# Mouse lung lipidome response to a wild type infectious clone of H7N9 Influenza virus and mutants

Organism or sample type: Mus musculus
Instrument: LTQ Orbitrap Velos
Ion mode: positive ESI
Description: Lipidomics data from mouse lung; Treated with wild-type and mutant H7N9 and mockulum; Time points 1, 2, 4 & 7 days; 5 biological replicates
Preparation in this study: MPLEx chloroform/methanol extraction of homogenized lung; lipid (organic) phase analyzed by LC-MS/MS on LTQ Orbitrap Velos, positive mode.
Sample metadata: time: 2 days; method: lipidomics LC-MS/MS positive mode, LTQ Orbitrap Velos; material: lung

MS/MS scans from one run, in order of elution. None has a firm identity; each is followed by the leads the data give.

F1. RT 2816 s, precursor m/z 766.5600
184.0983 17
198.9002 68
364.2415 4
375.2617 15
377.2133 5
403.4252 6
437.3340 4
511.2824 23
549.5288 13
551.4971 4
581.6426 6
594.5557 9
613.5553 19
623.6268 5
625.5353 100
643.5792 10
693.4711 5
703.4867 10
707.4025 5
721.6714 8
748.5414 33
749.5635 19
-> Ion formula probably C40H81NO10P+. A better scan would help confirm this.

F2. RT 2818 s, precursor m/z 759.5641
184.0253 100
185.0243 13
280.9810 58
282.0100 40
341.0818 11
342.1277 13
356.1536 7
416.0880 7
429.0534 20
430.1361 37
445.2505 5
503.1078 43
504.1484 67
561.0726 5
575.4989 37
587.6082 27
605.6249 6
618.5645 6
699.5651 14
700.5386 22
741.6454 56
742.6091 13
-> Tentatively the lipid PE 36:3 (C41H76NO8P, [M+NH4]+).

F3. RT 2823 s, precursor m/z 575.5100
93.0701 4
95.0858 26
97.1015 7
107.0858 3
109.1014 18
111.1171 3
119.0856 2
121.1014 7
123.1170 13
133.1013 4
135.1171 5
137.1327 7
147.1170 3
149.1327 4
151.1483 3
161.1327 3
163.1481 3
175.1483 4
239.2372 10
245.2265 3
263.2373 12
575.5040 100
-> By mass alone: 163.1481 C12H19+, 161.1327 C12H17+, 151.1483 C11H19+, 149.1327 C11H17+, 147.1170 C11H15+, 137.1327 C10H17+, 135.1171 C10H15+, 133.1013 C10H13+, 123.1170 C9H15+, 121.1014 C9H13+, 119.0856 C9H11+, 111.1171 C8H15+, 109.1014 C8H13+, 107.0858 C8H11+, 97.1015 C7H13+, 95.0858 C7H11+, 93.0701 C7H9+.

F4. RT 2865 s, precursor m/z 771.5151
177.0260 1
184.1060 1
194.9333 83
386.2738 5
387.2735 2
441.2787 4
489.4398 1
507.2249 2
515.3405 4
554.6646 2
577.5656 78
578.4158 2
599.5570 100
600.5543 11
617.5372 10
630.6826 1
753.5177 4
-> Ion formula probably C40H77NaO10P+. Another ion of the same compound would help confirm this.

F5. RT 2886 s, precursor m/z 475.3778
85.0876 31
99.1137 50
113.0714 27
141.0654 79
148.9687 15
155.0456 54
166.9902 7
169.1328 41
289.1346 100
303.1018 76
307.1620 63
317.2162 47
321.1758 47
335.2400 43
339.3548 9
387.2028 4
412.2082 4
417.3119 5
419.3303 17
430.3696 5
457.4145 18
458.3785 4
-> By mass alone: 155.0456 C6H7N2O3+, 141.0654 C6H9N2O2+, 113.0714 C5H9N2O+.

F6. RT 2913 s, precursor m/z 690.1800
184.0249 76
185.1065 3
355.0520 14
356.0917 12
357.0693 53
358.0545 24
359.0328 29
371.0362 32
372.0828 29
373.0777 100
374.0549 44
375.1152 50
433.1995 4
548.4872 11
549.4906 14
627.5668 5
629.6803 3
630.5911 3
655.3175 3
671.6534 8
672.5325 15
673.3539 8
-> Candidate ion formulas, none certain: C33H33NNaO14+, score 0.23.

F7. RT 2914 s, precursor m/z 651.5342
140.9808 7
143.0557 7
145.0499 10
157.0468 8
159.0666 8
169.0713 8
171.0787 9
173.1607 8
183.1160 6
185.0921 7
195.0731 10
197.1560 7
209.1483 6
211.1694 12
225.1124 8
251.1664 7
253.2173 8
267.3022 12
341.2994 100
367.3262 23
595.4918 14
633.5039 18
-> The ion is C43H71O4+. A better scan would help confirm this. Some main peaks are unassigned, so the spectrum may be mixed.

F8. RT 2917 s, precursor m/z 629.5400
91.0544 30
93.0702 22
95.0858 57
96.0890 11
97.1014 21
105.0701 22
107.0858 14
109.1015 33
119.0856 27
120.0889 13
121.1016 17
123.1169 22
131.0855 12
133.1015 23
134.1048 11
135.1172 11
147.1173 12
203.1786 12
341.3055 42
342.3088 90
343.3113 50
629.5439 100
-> By mass alone: 147.1173 C11H15+, 135.1172 C10H15+, 133.1015 C10H13+, 131.0855 C10H11+, 123.1169 C9H15+, 121.1016 C9H13+, 119.0856 C9H11+, 109.1015 C8H13+, 107.0858 C8H11+, 105.0701 C8H9+, 97.1014 C7H13+, 95.0858 C7H11+, 93.0702 C7H9+, 91.0544 C7H7+.

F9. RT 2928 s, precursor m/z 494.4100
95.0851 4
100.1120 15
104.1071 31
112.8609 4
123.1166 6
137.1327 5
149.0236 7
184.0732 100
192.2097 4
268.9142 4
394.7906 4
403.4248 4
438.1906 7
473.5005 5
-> By mass alone: 137.1327 C10H17+, 123.1166 C9H15+, 104.1071 C5H14NO+, 100.1120 C6H14N+.

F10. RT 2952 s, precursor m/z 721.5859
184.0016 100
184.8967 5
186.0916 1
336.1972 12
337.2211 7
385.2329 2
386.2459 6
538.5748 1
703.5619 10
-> Candidate ion formulas, none certain: C39H82N2O7P+, score 0.53. If right, neutral C39H81N2O7P, [M+H]+. Assuming C39H82N2O7P+: main product ions: 386.2459 C20H37NO4P+, 184.0016 C3H7NO6P+.

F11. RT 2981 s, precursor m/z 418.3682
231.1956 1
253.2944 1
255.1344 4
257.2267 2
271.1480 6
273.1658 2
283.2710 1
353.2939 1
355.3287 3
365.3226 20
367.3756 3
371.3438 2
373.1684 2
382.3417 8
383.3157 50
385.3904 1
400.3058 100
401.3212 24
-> Ion formula probably C27H48NO2+. Some main peaks are unassigned, so the spectrum may be mixed.

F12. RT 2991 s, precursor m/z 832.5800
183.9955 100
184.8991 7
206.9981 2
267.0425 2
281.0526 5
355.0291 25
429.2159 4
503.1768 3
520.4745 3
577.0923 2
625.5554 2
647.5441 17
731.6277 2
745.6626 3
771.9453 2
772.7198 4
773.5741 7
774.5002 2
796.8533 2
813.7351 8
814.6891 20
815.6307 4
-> Likely formula C48H82NO8P ([M+H]+, ion C48H83NO8P+). A better scan would help confirm this. Confidence 0.73.

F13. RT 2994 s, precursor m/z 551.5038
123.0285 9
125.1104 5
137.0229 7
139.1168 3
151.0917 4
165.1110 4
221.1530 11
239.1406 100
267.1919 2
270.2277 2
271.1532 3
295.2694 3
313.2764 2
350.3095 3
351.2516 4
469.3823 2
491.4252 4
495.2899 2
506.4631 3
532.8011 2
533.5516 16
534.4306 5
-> The ion is C35H67O4+. A better scan would help confirm this.

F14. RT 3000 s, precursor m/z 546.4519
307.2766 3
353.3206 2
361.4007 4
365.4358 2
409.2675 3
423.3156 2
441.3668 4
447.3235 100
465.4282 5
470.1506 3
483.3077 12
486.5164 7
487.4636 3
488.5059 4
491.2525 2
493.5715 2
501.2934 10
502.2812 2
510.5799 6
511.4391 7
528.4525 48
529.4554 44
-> The ion is C34H60NO4+. A better scan would help confirm this. Some main peaks are unassigned, so the spectrum may be mixed.

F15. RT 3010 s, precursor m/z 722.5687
95.0857 7 C7H11+
97.1014 3
104.1070 1
109.1014 5 C8H13+
111.1172 1
123.1168 4
124.9998 2
125.1325 1
137.1326 2
155.0105 1
183.0418 13 C5H12O5P+
184.0734 82 C5H15NO4P+
185.0770 8
186.0779 2
221.2270 1
239.2371 11 C16H31O+
313.2740 16 C19H37O3+
502.4990 2
520.5099 1
551.5031 100 C35H67O4+
565.3085 2
621.3726 2
-> Ion formula probably C39H81NO8P+. Class: Glycerophospholipids. Confidence 0.74.

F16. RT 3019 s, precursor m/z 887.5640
269.1716 4
341.3589 7
343.2975 5
441.3370 2
583.3942 2
627.5602 100 C38H75O6+
628.6555 3
629.6427 2
643.5992 4
702.7220 8
704.6323 16 C45H84O5+•
725.5688 20
728.6265 5
729.7643 3
770.4240 3
805.4297 11
823.9417 2
827.6255 3
829.5483 2
855.6744 2
869.5475 30
870.3740 2
-> Ion formula probably C47H84O13P+. Another ion of the same compound would help confirm this. Confidence 0.67.

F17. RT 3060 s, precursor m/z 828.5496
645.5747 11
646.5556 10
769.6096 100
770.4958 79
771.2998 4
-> The ion is C46H80NNaO8P+. A better scan would help confirm this. Some main peaks are unassigned, so the spectrum may be mixed.

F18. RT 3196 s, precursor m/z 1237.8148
480.4174 16
548.7274 8
586.5951 16
588.3792 9
605.6022 8
617.3970 7
654.4436 5
758.6536 17 C44H88NO8+
767.6664 4 C49H87N2O4+
770.5017 9
783.2563 4
820.9741 7
861.9637 8
872.6764 6
929.1877 14
929.9438 6
930.8760 100
931.7433 7
995.7478 7 C56H103N2O12+
1114.9706 7
1180.0367 10
1237.8270 11 C63H117N2O21+ precursor
-> Ion formula probably C63H117N2O21+. Confidence 0.56.
Ranked candidates for C63H116N2O21 [M+H]+: 15% GM3 d18:1/22:0, CCCCCCCCCCCCCC=CC(O)C(COC1OC(CO)C(OC2OC(CO)C(O)C(OC3(C(=O)O)CC(O)C(NC(C)=O)C(C(O)C(O)CO)O3)C2O)C(O)C1O)NC(=O)CCCCCCCCCCCCCCCCCCCCC | 4% GM3 d20:1/20:0, CCCCCCCCCCCCCCCC=CC(O)C(COC1OC(CO)C(OC2OC(CO)C(O)C(OC3(C(=O)O)CC(O)C(NC(C)=O)C(C(O)C(O)CO)O3)C2O)C(O)C1O)NC(=O)CCCCCCCCCCCCCCCCCCC | 4% GM3 d20:0/20:1, CCCCCCCCC=CCCCCCCCCCC(=O)NC(COC1OC(CO)C(OC2OC(CO)C(O)C(OC3(C(=O)O)CC(O)C(NC(C)=O)C(C(O)C(O)CO)O3)C2O)C(O)C1O)C(O)CCCCCCCCCCCCCCCCC | 4% GM3 d18:0/22:1, CCCCCCCCC=CCCCCCCCCCCCC(=O)NC(COC1OC(CO)C(OC2OC(CO)C(O)C(OC3(C(=O)O)CC(O)C(NC(C)=O)C(C(O)C(O)CO)O3)C2O)C(O)C1O)C(O)CCCCCCCCCCCCCCC | 73% other

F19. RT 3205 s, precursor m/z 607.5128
91.0545 15 C7H7+
93.0701 30 C7H9+
95.0857 56 C7H11+
97.0650 23 C6H9O+
97.1014 26 C7H13+
105.0700 10 C8H9+
107.0857 23 C8H11+
109.1013 37 C8H13+
111.1168 9 C8H15+
117.0700 7 C9H9+
119.0854 10 C9H11+
121.1013 36 C9H13+
123.1170 18 C9H15+
131.0857 11 C10H11+
135.1170 28 C10H15+
149.1327 9 C11H17+
184.0736 8
279.2683 100 C19H35O+
439.2029 9
495.2661 37
551.3309 7
607.5044 30 C41H67O3+ precursor
-> Ion formula probably C41H67O3+.

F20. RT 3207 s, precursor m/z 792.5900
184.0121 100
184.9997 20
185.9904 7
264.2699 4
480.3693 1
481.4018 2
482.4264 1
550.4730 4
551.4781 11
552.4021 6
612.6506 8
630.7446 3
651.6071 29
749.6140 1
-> Ion formula probably C46H83NO7P+.

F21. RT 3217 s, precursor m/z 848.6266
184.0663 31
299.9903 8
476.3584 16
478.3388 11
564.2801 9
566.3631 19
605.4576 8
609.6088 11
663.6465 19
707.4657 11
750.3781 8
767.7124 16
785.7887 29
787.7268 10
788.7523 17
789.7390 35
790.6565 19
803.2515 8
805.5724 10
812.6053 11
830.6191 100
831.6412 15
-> Ion formula probably C49H86NO10+.

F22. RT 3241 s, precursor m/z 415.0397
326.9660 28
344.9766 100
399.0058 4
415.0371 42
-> Likely inorganic or metal-containing ion. Confidence 0.80.
